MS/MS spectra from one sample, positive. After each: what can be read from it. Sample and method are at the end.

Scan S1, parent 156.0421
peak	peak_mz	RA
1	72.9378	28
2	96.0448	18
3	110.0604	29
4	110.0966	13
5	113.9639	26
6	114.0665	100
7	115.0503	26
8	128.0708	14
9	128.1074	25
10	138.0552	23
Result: Tentative composition C3H11NO4P+. This spectrum alone may not be enough to confirm it. Some main peaks are unassigned, so the spectrum may be mixed. It comes off at 5.9 min.

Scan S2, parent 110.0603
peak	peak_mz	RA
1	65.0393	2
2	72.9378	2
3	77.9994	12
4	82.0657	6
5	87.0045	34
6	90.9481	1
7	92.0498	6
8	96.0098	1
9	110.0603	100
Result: Tentative composition C6H8NO+. It comes off at 6.0 min.

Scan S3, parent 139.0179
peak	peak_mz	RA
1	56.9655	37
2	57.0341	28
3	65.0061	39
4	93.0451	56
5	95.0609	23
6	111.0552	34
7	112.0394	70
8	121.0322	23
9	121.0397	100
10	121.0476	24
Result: Fragments with one fitting formula: 57.0341 C3H5O+. It comes off at 6.0 min.

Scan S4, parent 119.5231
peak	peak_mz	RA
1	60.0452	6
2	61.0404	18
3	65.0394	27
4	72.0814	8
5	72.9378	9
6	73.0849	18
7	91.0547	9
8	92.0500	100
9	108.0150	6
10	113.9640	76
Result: Not annotated. It comes off at 6.1 min.

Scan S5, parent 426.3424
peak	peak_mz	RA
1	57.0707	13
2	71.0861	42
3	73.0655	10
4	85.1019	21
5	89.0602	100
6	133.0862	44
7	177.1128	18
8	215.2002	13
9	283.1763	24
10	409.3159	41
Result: Tentatively CCCCCCCCCOCCOCCOCCOCCOCCOCCO (C21H44O7, [M+NH4]+). Class: Organooxygen compounds. It comes off at 6.1 min.
Ranked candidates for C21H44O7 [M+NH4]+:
  CCCCCCCCCOCCOCCOCCOCCOCCOCCO 0.63
  not listed 0.37
Peak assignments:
  57.0707 C4H9+
  71.0861 C5H11+
  73.0655 C4H9O+
  85.1019 C6H13+
  89.0602 C4H9O2+
  133.0862 C6H13O3+
  177.1128 C8H17O4+
  215.2002 C13H27O2+
  283.1763 C12H27O7+
  409.3159 C21H45O7+ (NH3 lost)

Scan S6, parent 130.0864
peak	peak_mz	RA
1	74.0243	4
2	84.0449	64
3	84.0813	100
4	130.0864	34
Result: Tentatively Pipecolic acid, O=C(O)C1CCCCN1 (C6H11NO2, [M+H]+). Class: Carboxylic acids and derivatives. It comes off at 6.1 min.
Ranked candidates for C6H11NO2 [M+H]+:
  Pipecolic acid, O=C(O)C1CCCCN1 0.70
  not listed 0.30
Peak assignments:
  74.0243 C2H4NO2+ (C4H8 lost)
  84.0449 C4H6NO+ (C2H6O lost)
  84.0813 C5H10N+ (CH2O2 lost)
  130.0864 precursor

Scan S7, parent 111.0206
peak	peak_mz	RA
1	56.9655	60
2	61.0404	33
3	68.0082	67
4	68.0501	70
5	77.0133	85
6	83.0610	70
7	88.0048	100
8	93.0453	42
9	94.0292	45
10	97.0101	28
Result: No annotation. It comes off at 6.1 min.

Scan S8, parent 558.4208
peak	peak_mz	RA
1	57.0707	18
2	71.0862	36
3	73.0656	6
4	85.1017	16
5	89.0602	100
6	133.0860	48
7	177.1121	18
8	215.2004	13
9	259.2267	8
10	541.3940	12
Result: Tentatively CCCCCCCCCOCCOCCOCCOCCOCCOCCOCCOCCOCCO (C27H56O10, [M+NH4]+). Class: Organooxygen compounds. It comes off at 6.1 min.
Ranked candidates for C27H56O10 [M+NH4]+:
  CCCCCCCCCOCCOCCOCCOCCOCCOCCOCCOCCOCCO 0.53
  not listed 0.47
Peak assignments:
  57.0707 C4H9+
  71.0862 C5H11+
  73.0656 C4H9O+
  85.1017 C6H13+
  89.0602 C4H9O2+
  133.0860 C6H13O3+
  177.1121 C8H17O4+
  215.2004 C13H27O2+
  259.2267 C15H31O3+
  541.3940 C27H57O10+ (NH3 lost)

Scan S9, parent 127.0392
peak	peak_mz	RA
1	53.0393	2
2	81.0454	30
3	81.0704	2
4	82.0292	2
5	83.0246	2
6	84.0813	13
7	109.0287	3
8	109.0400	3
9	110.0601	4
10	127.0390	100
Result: Losses from the precursor: H2O to 109.0287. Fragments with one fitting formula: 83.0246 C3H3N2O+, 82.0292 C4H4NO+, 81.0454 C4H5N2+, 53.0393 C4H5+. It comes off at 6.2 min.

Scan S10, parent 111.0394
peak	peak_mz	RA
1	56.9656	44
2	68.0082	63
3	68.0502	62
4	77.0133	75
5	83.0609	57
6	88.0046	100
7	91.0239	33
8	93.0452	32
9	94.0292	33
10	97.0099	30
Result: No confident match or formula. It comes off at 6.2 min.

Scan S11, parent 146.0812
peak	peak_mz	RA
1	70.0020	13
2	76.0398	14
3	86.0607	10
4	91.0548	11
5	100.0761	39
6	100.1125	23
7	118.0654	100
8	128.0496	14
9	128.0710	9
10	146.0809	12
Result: Likely formula C6H11NO3 ([M+H]+, ion C6H12NO3+). It comes off at 6.2 min.

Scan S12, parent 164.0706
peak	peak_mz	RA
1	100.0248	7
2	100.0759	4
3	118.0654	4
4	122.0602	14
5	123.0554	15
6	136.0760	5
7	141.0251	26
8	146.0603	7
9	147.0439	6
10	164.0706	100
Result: Likely formula C9H9NO2 ([M+H]+, ion C9H10NO2+). It comes off at 6.3 min.

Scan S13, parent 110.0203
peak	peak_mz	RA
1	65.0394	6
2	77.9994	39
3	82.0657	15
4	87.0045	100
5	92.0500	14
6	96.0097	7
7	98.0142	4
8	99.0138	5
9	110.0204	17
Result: Fragments with one fitting formula: 65.0394 C5H5+. It comes off at 6.3 min.

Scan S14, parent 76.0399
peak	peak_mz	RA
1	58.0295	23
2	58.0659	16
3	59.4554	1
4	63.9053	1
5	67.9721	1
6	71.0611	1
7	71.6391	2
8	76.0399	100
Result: Likely formula C2H5NO2 ([M+H]+, ion C2H6NO2+). Class: Carboxylic acids and derivatives. It comes off at 6.3 min.
Ranked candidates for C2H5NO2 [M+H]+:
  Glycine, NCC(=O)O 0.45
  not listed 0.55
Peak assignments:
  58.0295 C2H4NO+ (H2O lost)
  76.0399 precursor

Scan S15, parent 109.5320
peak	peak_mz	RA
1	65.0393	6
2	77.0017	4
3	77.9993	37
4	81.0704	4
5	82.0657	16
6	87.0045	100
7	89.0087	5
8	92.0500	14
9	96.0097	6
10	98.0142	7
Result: No annotation. It comes off at 6.4 min.

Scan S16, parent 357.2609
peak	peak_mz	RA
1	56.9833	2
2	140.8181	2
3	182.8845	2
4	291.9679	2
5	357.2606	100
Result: The ion is C18H38NaO5+. Another ion of the same compound would help confirm this. It comes off at 6.4 min.

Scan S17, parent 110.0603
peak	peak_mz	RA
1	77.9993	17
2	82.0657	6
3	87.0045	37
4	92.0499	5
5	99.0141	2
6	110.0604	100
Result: Tentative composition C6H8NO+. It comes off at 6.4 min.

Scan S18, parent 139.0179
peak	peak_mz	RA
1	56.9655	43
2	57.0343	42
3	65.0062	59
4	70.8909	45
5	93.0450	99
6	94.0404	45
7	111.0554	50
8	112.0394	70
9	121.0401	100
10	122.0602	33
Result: Fragments with one fitting formula: 57.0343 C3H5O+. It comes off at 6.5 min.

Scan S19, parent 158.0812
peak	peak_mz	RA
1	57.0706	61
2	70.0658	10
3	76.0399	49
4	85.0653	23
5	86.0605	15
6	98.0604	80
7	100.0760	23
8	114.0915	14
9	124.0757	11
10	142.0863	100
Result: The ion is C7H12NO3+. It comes off at 6.5 min.
Peak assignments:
  57.0706 C4H9+
  70.0658 C4H8N+ (C3H4O3 lost)
  76.0399 C2H6NO2+ (C5H6O lost)
  85.0653 C5H9O+ (C2H3NO2 lost)
  86.0605 C4H8NO+ (C3H4O2 lost)
  98.0604 C5H8NO+ (C2H4O2 lost)
  100.0760 C5H10NO+ (C2H2O2 lost)
  114.0915 C6H12NO+ (CO2 lost)

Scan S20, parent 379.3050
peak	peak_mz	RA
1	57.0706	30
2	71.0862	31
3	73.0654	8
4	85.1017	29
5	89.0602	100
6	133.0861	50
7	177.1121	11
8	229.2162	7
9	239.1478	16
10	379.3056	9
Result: Tentatively 2-[2-[2-[2-(2-decoxyethoxy)ethoxy]ethoxy]ethoxy]ethanol, CCCCCCCCCCOCCOCCOCCOCCOCCO or a related isomer (C20H42O6, [M+H]+). Class: Organooxygen compounds. It comes off at 6.5 min.
Ranked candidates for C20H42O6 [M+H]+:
  2-[2-[2-[2-(2-decoxyethoxy)ethoxy]ethoxy]ethoxy]ethanol, CCCCCCCCCCOCCOCCOCCOCCOCCO 0.62
  CCCCCCC(C)CCOCCOCCOCCOCCOCCO 0.03
  not listed 0.35
Peak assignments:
  57.0706 C4H9+
  71.0862 C5H11+
  73.0654 C4H9O+
  85.1017 C6H13+
  89.0602 C4H9O2+
  133.0861 C6H13O3+
  177.1121 C8H17O4+
  229.2162 C14H29O2+
  239.1478 C10H23O6+
  379.3056 precursor

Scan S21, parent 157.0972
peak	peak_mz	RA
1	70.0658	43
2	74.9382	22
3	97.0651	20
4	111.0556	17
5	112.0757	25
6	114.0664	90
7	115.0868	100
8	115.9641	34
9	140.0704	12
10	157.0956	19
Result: Likely formula C7H12N2O2 ([M+H]+, ion C7H13N2O2+). It comes off at 6.6 min.
Peak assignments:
  70.0658 C4H8N+ (C3H5NO2 lost)
  97.0651 C6H9O+ (CH4N2O lost)
  111.0556 C5H7N2O+ (C2H6O lost)
  112.0757 C6H10NO+ (CH3NO lost)
  115.0868 C5H11N2O+ (C2H2O lost)
  140.0704 C7H10NO2+ (NH3 lost)
  157.0956 precursor

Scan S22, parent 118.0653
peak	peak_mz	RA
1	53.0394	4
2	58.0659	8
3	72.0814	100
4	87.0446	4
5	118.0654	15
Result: Tentative composition C8H8N+. Some main peaks are unassigned, so the spectrum may be mixed. It comes off at 6.7 min.

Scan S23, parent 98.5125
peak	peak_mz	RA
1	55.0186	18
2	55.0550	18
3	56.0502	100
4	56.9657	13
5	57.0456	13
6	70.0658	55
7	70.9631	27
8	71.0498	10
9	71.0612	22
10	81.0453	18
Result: No annotation. It comes off at 6.7 min.

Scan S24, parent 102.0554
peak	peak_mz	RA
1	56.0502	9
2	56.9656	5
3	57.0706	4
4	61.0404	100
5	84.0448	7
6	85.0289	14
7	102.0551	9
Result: The ion is C4H8NO2+. Some main peaks are unassigned, so the spectrum may be mixed. It comes off at 6.7 min.

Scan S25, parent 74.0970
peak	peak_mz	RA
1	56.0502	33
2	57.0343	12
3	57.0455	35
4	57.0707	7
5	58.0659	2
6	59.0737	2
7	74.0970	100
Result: Tentative composition C4H12N+. It comes off at 6.7 min.

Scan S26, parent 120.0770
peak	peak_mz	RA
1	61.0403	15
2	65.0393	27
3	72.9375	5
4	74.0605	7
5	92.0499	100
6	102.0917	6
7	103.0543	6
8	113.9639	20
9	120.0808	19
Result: Tentative composition C3H10N3O2+. Another ion of the same compound would help confirm this. It comes off at 6.7 min.

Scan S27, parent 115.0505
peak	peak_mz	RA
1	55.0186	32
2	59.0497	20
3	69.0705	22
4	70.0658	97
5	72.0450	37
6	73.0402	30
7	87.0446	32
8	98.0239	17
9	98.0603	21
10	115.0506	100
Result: Likely formula C4H6N2O2 ([M+H]+, ion C4H7N2O2+). It comes off at 6.7 min.

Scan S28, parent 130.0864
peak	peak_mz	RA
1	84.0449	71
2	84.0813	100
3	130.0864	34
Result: Tentatively Pipecolic acid, O=C(O)C1CCCCN1 (C6H11NO2, [M+H]+). Class: Carboxylic acids and derivatives. It comes off at 6.8 min.
Ranked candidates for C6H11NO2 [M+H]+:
  Pipecolic acid, O=C(O)C1CCCCN1 0.70
  not listed 0.30
Peak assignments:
  84.0449 C4H6NO+ (C2H6O lost)
  84.0813 C5H10N+ (CH2O2 lost)
  130.0864 precursor

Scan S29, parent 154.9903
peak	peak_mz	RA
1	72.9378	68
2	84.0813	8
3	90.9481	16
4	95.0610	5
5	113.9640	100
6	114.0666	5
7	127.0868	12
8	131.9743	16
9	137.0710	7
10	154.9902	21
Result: Reads as inorganic or metal-containing ion. It comes off at 6.8 min.

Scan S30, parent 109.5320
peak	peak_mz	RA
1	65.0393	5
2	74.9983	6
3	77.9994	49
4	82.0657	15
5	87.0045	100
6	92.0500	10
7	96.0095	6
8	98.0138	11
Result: Unknown. It comes off at 6.8 min.

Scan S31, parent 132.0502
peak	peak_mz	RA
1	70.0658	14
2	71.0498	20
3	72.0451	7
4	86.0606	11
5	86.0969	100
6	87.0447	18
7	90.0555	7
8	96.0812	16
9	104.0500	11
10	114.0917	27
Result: Fragments with one fitting formula: 86.0606 C4H8NO+, 72.0451 C3H6NO+, 71.0498 C4H7O+, 70.0658 C4H8N+. It comes off at 6.8 min.

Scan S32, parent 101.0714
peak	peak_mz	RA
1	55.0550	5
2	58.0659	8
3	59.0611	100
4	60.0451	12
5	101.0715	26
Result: Likely formula C4H8N2O ([M+H]+, ion C4H9N2O+). Class: Carboxylic acids and derivatives. It comes off at 6.9 min.
Ranked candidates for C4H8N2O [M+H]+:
  N-(1-aminoethylidene)acetamide, CC(=O)N=C(C)N 0.10
  N-(methyliminomethyl)acetamide, CN=CNC(C)=O 0.05
  not listed 0.85
Peak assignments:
  58.0659 C3H8N+ (HNCO lost)
  59.0611 C2H7N2+ (C2H2O lost)
  60.0451 C2H6NO+ (C2H3N lost)
  101.0715 precursor

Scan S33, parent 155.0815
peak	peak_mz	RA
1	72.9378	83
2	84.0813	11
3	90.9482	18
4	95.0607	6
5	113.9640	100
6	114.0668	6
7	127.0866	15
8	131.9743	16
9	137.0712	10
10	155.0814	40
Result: The ion is C7H11N2O2+. Some main peaks are unassigned, so the spectrum may be mixed. It comes off at 6.9 min.

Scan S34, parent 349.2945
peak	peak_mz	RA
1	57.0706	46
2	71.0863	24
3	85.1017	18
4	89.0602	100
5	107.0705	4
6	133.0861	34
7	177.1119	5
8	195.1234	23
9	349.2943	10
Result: Likely 2-[2-[2-(2-undecoxyethoxy)ethoxy]ethoxy]ethanol, CCCCCCCCCCCOCCOCCOCCOCCO or a close isomer (C19H40O5, [M+H]+). Class: Organooxygen compounds. It comes off at 6.9 min.
Ranked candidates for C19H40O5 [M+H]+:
  2-[2-[2-(2-undecoxyethoxy)ethoxy]ethoxy]ethanol, CCCCCCCCCCCOCCOCCOCCOCCO 0.72
  not listed 0.28
Peak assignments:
  57.0706 C4H9+
  71.0863 C5H11+
  85.1017 C6H13+
  107.0705 C4H11O3+
  195.1234 C8H19O5+
  349.2943 precursor

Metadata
Acquired on: Q Exactive Plus
This injection: material: carnitine standard; method: positive mode, Q Exactive Plus; run type: standard
Dataset: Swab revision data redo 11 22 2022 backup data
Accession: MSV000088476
